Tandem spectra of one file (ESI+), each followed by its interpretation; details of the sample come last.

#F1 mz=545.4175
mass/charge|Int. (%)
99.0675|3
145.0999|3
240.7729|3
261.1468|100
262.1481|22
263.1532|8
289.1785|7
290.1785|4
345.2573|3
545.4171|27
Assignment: Ion formula probably C32H58NaO5+. Observed at 503 s.

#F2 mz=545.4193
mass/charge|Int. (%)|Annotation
85.9227|4|
123.0908|3|
150.8210|3|
261.1470|100|
262.1519|21|
263.1490|4|
275.1585|5|
289.1770|7|C16H26NaO3+
290.1826|5|
545.4151|35|C32H58NaO5+ precursor
Assignment: Ion formula probably C32H58NaO5+. Observed at 505 s.

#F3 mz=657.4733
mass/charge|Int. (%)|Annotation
373.2018|8|
375.2488|7|C21H36NaO4+
399.2143|16|C22H32NaO5+
401.2302|100|C22H34NaO5+
402.2350|29|
403.2426|21|
411.3544|7|
654.4873|10|
655.4963|13|
657.4755|29|C38H66NaO7+ precursor
Assignment: Ion C38H66NaO7+, likely [M+Na]+ of C38H66O7; structure open. This scan alone may not settle the call. Observed at 509 s.

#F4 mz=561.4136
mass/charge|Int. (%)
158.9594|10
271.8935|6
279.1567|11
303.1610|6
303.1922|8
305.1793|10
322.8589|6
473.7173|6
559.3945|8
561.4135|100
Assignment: Ion formula probably C34H57O6+. This scan alone may not settle the call. Observed at 510 s.

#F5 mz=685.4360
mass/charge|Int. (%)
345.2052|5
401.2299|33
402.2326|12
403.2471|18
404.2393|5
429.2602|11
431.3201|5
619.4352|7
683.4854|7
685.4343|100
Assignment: Ion formula probably C42H63NaO4P+. This ion alone may not settle the call. Observed at 513 s.

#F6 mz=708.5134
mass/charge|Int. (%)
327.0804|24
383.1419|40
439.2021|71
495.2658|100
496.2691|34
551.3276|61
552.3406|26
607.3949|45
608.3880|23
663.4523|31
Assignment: Neutral losses: C2H7N to 663.4523. Formula: undetermined. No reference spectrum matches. Observed at 513 s.

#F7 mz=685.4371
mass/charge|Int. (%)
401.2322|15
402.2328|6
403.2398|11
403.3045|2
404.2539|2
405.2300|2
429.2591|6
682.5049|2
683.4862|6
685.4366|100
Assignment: Ion formula probably C42H63NaO4P+. This ion alone may not settle the call. Observed at 514 s.

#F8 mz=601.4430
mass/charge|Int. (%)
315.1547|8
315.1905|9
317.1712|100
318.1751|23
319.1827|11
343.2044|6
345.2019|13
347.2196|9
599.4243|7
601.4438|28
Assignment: Ion formula probably C37H61O6+. This scan alone may not settle the call. Some main peaks are unassigned, so the spectrum may be mixed. Observed at 516 s.

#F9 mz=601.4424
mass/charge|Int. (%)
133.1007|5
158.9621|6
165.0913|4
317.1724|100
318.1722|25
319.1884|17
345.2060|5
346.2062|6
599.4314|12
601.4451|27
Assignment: Ion formula probably C37H61O6+. This scan alone may not settle the call. Observed at 517 s.

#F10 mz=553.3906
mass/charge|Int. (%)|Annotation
55.8944|5|
142.9474|6|
254.9841|5|
263.2027|7|C14H31O2S+
312.1657|11|
313.1796|100|C15H30NaO3S+
314.1838|19|
315.1705|8|
316.1871|8|
553.3872|21|C30H58NaO5S+ precursor
Assignment: Ion formula probably C30H58NaO5S+. This scan alone may not settle the call. Observed at 520 s.
Possible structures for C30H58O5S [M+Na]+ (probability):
  Didodecyl 3,3'-sulphinylbispropionate, CCCCCCCCCCCCOC(=O)CC[S+]([O-])CCC(=O)OCCCCCCCCCCCC, p=24%
  none of these, p=76%

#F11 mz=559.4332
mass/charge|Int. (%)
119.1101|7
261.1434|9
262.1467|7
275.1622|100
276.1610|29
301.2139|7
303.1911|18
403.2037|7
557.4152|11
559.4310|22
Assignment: The ion is C35H59O5+. This scan alone may not settle the call. Observed at 523 s.

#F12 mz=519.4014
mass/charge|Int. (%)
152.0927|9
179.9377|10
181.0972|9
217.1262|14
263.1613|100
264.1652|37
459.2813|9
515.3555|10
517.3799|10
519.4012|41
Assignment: Ion formula probably C32H55O5+. This scan alone may not settle the call. Some main peaks are unassigned, so the spectrum may be mixed. Observed at 525 s.

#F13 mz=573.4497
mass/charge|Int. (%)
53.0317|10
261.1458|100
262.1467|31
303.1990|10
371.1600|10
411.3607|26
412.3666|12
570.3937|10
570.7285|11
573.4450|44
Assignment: Ion formula probably C36H61O5+. This scan alone may not settle the call. Some main peaks are unassigned, so the spectrum may be mixed. Observed at 535 s.

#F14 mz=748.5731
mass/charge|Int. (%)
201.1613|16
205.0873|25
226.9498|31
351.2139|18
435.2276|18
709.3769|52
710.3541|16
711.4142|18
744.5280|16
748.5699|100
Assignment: Ion formula probably C42H79NNaO8+. This ion alone may not settle the call. Observed at 536 s.

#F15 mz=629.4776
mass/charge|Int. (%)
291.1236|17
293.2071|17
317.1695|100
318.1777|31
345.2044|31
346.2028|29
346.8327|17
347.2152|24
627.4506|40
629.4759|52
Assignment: Ion formula probably C39H65O6+. This scan alone may not settle the call. Some main peaks are unassigned, so the spectrum may be mixed. Observed at 548 s.

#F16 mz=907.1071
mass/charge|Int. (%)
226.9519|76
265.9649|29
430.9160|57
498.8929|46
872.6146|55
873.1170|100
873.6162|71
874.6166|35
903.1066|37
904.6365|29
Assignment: Neutral losses: H2S to 873.1170. Formula: undetermined. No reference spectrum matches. Observed at 548 s.

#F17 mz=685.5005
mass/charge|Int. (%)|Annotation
223.0937|5|C10H16NaO4+
226.9512|6|
401.2297|100|C22H34NaO5+
402.2332|36|
403.2379|12|
429.2505|6|
667.1174|5|
681.9760|6|
683.4943|9|
685.4979|33|
Assignment: Ion formula probably C40H70NaO7+. Observed at 551 s.

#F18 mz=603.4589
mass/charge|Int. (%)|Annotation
158.9709|12|
226.9506|12|
227.9550|11|
265.9633|11|
317.1702|11|C17H26NaO4+
345.2403|12|C20H34NaO3+
347.2195|100|C19H32NaO4+
348.2251|35|
601.4595|11|
603.4567|32|C35H64NaO6+ precursor
Assignment: Ion formula probably C35H64NaO6+. Observed at 551 s.

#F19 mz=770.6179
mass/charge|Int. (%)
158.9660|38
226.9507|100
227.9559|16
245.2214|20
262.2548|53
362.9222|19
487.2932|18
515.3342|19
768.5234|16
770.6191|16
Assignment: The ion is C44H84NO9+. This scan alone may not settle the call. Some main peaks are unassigned, so the spectrum may be mixed. Observed at 561 s.

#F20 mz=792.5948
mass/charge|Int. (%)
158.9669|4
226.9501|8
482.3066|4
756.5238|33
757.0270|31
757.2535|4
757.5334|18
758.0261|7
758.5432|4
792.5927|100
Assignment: Ion formula probably C44H83NNaO9+. This ion alone may not settle the call. Observed at 562 s.

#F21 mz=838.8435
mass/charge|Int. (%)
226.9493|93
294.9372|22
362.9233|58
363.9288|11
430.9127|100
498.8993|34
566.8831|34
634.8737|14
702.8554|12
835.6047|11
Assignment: Likely salt cluster ion: C12H8O20F6Na11+. Observed at 572 s.

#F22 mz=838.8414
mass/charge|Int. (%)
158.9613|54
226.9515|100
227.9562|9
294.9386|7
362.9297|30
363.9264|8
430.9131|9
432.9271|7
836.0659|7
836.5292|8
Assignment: Likely salt cluster ion: C12H8O20F6Na11+. This scan alone may not settle the call. Observed at 573 s.

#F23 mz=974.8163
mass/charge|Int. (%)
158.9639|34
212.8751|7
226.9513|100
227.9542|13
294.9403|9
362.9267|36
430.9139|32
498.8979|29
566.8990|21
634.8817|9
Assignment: Ion formula probably C63H108NO6+. Some main peaks are unassigned, so the spectrum may be mixed. Observed at 574 s.

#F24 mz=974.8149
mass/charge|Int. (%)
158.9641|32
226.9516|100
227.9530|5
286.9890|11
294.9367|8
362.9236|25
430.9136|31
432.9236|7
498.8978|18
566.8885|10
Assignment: Likely salt cluster ion: C14H10O24F6Na13+. Observed at 576 s.

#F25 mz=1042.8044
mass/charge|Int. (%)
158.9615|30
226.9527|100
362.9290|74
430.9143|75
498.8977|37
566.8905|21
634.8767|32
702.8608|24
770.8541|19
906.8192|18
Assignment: Ion formula probably C64H109NNaO8+. This ion alone may not settle the call. Some main peaks are unassigned, so the spectrum may be mixed. Observed at 577 s.

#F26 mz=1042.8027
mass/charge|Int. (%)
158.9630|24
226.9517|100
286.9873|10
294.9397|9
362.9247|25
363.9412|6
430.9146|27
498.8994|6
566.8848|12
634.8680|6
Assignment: Likely salt cluster ion: C15H11O26F6Na14+. Observed at 579 s.

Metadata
Source given for the study: Homo sapiens
Instrument: maXis
Study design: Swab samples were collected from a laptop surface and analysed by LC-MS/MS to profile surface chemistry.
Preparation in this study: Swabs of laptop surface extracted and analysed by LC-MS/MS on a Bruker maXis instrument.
Setting: laptop surface
Material: laptop surface swab
Title: laptop v3
Tags: Laptop
